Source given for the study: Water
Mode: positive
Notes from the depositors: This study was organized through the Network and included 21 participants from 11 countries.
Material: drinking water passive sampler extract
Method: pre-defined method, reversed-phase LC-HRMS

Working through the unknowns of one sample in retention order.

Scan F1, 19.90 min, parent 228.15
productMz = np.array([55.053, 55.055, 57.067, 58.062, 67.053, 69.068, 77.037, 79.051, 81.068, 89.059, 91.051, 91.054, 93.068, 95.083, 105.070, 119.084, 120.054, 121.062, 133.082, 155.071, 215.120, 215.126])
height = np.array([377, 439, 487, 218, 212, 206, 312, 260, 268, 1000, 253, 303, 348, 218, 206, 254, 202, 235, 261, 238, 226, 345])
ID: By mass alone: 105.070 C8H9+, 91.054 C7H7+, 55.055 C4H7+.

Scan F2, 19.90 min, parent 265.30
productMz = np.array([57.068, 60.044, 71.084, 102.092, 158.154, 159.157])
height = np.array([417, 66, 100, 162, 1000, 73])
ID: No annotation.

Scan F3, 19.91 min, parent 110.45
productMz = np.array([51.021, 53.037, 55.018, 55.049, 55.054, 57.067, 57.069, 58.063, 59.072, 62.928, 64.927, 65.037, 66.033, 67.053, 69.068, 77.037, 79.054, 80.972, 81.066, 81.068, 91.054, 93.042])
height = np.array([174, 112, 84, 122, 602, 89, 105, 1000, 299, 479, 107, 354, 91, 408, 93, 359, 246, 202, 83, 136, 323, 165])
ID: Unassigned.

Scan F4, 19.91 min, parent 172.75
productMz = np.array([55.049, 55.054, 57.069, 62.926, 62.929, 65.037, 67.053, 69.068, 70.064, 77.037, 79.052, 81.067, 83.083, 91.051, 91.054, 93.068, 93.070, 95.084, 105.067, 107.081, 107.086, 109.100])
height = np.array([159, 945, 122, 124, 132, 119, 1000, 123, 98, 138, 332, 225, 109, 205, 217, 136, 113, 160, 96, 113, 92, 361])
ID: No annotation.

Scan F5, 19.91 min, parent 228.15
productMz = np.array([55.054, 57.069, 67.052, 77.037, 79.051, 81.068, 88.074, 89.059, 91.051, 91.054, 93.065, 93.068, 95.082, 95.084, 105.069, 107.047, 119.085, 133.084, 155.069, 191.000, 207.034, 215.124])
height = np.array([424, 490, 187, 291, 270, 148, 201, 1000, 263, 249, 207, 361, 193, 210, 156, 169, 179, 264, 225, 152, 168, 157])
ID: By mass alone: 119.085 C9H11+, 91.054 C7H7+, 57.069 C4H9+.

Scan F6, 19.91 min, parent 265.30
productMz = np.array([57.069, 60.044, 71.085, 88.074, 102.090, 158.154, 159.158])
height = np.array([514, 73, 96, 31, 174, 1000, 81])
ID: By mass alone: 57.069 C4H9+.

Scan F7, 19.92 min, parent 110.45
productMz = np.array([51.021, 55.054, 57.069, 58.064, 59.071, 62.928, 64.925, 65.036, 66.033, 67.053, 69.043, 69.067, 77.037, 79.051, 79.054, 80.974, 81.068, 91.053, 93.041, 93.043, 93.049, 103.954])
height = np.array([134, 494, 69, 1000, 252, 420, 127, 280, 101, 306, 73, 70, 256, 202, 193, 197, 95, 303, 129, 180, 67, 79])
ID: No annotation.

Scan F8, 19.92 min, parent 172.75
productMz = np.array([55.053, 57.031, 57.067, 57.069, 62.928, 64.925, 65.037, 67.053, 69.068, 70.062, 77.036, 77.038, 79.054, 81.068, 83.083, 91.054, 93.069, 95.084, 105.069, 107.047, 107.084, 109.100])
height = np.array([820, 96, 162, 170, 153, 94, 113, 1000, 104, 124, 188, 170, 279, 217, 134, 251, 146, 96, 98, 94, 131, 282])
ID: Not annotated.

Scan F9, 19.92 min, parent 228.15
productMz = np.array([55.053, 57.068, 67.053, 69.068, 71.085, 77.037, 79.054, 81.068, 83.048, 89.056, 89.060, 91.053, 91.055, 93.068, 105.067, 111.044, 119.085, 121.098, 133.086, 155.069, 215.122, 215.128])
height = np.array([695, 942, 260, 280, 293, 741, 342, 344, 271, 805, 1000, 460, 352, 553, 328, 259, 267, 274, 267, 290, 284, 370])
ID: By mass alone: 121.098 C4H13N2O2+, 119.085 C9H11+.

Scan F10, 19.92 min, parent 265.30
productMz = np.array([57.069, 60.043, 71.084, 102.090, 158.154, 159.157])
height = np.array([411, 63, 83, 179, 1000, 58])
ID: By mass alone: 57.069 C4H9+.

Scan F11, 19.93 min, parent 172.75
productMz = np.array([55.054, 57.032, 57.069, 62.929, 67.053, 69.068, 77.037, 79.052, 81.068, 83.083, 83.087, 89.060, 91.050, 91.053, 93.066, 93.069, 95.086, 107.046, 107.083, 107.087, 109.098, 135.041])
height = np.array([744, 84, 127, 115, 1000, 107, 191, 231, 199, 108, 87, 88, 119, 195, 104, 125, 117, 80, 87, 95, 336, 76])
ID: Unknown.

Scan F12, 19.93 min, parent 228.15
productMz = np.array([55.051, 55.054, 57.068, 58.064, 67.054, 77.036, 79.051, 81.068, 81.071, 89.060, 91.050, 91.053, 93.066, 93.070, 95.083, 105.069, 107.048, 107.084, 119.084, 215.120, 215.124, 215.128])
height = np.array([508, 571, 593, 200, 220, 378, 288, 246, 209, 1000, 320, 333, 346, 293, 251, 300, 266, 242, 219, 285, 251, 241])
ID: By mass alone: 93.070 C7H9+, 67.054 C5H7+.

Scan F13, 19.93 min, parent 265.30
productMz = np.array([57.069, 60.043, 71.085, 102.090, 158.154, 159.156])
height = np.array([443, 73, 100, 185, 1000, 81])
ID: By mass alone: 57.069 C4H9+.

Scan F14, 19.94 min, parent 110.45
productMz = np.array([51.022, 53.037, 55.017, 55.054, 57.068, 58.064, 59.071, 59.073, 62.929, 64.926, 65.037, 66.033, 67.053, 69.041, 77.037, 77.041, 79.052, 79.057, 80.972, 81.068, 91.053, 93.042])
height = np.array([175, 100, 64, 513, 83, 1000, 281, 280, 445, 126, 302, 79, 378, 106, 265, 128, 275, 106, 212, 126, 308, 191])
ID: Unassigned.

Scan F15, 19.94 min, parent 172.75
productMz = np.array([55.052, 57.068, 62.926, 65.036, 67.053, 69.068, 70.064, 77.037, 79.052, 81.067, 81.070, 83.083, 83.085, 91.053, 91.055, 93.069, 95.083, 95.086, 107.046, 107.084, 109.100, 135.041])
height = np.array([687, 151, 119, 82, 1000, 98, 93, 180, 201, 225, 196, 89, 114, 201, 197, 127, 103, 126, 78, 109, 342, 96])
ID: Unknown.

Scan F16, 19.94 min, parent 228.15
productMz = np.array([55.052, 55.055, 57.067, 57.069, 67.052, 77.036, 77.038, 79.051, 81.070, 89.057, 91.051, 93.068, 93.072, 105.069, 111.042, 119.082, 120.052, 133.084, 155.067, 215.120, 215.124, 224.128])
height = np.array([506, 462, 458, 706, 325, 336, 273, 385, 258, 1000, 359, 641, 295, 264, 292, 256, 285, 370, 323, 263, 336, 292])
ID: By mass alone: 81.070 C6H9+, 77.038 C6H5+, 57.069 C4H9+, 55.055 C4H7+.

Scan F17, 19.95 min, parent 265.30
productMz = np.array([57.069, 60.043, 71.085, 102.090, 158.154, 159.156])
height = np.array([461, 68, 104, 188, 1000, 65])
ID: By mass alone: 57.069 C4H9+.

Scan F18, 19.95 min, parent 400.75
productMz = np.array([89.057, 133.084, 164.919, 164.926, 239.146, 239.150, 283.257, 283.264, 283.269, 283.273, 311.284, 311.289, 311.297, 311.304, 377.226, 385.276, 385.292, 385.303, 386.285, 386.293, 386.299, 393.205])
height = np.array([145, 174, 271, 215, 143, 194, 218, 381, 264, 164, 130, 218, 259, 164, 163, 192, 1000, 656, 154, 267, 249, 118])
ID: Unknown.

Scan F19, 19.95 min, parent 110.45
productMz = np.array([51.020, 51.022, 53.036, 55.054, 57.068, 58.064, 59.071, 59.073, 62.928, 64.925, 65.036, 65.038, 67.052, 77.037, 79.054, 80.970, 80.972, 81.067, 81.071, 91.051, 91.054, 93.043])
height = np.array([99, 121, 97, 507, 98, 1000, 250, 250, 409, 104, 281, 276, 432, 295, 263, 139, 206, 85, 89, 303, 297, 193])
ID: No confident match or formula.

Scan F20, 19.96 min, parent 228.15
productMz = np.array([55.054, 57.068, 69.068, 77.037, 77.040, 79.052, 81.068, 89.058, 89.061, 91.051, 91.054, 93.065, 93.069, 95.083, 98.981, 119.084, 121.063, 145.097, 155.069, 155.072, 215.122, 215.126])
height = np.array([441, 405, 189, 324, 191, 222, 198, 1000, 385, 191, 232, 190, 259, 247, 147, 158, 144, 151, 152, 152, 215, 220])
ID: By mass alone: 91.054 C7H7+.

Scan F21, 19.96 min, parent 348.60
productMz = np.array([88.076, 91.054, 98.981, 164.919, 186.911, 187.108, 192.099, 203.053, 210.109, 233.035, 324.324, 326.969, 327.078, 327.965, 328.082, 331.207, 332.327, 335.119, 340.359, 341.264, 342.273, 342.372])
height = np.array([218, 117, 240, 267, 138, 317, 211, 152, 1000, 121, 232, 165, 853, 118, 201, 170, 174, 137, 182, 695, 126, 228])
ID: By mass alone: 91.054 C7H7+, 88.076 C4H10NO+.

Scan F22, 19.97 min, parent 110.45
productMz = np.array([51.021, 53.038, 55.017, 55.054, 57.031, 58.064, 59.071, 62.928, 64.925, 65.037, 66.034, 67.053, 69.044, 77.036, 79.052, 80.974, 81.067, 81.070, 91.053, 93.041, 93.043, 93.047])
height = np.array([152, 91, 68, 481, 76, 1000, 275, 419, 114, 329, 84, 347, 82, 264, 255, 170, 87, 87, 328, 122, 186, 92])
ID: No confident match or formula.
